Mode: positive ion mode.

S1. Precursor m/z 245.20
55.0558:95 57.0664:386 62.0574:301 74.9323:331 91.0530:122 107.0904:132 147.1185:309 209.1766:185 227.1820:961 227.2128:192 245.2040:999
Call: Reads as inorganic or metal-containing ion. A better scan would help confirm this. Estimated probability 0.78. tR 13.5 min.

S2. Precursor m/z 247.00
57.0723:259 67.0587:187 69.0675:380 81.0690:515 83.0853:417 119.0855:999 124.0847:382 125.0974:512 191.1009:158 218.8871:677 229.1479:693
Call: Reads as inorganic or metal-containing ion. A better scan would help confirm this. Estimated probability 0.78. tR 13.5 min.

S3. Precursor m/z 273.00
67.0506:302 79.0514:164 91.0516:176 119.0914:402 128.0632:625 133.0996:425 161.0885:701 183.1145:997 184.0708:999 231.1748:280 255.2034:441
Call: Reads as inorganic or metal-containing ion. A better scan would help confirm this. Estimated probability 0.78. tR 13.5 min.

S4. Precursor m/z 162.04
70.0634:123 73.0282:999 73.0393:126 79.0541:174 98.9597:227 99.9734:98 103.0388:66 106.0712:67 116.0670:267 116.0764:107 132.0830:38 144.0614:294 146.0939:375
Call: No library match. Formula: undetermined. By mass alone: 103.0388 C4H7O3+, 73.0282 C3H5O2+. tR 13.5 min.

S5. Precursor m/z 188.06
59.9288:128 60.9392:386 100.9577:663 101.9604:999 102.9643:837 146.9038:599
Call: Reads as inorganic or metal-containing ion. Estimated probability 0.80. tR 13.5 min.

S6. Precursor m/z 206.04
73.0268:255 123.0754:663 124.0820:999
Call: Reads as inorganic or metal-containing ion. A better scan would help confirm this. Estimated probability 0.78. tR 13.5 min.

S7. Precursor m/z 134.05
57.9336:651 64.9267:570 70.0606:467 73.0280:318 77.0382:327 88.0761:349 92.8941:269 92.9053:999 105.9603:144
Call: Reads as inorganic or metal-containing ion. A better scan would help confirm this. Estimated probability 0.78. tR 13.5 min.

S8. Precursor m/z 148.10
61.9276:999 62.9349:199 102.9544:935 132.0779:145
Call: Reads as inorganic or metal-containing ion. A better scan would help confirm this. Estimated probability 0.78. tR 13.5 min.

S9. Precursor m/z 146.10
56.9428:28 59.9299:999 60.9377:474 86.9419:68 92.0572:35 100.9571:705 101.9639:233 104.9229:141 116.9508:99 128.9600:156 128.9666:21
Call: Reads as inorganic or metal-containing ion. Estimated probability 0.80. tR 13.5 min.

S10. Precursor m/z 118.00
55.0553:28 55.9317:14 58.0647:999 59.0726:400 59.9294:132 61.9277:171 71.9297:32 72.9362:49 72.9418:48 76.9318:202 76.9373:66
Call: Reads as inorganic or metal-containing ion. A better scan would help confirm this. Estimated probability 0.77. tR 13.5 min.

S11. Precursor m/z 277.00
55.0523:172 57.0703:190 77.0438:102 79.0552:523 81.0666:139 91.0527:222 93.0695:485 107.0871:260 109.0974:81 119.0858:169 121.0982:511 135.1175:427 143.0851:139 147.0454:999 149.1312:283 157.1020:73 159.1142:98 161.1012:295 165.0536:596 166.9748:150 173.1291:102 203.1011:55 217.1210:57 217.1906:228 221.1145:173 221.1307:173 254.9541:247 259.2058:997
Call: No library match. Formula: undetermined. By mass alone: 93.0695 C7H9+, 57.0703 C4H9+. tR 13.5 min.

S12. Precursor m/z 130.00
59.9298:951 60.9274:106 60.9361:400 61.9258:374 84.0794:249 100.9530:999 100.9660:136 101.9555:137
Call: Reads as inorganic or metal-containing ion. Estimated probability 0.80. tR 13.5 min.

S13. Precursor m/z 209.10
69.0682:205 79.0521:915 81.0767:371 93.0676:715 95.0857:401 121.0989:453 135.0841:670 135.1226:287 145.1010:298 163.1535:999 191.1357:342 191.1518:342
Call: Reads as inorganic or metal-containing ion. A better scan would help confirm this. Estimated probability 0.78. tR 13.5 min.

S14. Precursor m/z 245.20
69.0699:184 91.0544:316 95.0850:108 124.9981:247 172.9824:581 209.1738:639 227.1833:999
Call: Reads as inorganic or metal-containing ion. A better scan would help confirm this. Estimated probability 0.78. tR 13.5 min.

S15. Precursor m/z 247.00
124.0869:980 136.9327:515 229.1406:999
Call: Reads as inorganic or metal-containing ion. A better scan would help confirm this. Estimated probability 0.78. tR 13.5 min.

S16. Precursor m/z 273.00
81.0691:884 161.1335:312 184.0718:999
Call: Reads as inorganic or metal-containing ion. A better scan would help confirm this. Estimated probability 0.78. tR 13.5 min.

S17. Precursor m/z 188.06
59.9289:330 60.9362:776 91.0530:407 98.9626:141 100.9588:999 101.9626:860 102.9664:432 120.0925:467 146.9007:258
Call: Reads as inorganic or metal-containing ion. Estimated probability 0.80. tR 13.5 min.

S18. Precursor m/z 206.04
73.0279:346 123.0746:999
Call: Reads as inorganic or metal-containing ion. A better scan would help confirm this. Estimated probability 0.78. tR 13.5 min.

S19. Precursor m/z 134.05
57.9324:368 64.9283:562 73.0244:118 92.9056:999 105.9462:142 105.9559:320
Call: Reads as inorganic or metal-containing ion. Estimated probability 0.80. tR 13.5 min.

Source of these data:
Sample origin: Mus musculus
Mass spectrometer: ABI Sciex 5600 TripleTOF
This injection: material: serum; genotype: wild type; treatment: none (chow diet)
Title: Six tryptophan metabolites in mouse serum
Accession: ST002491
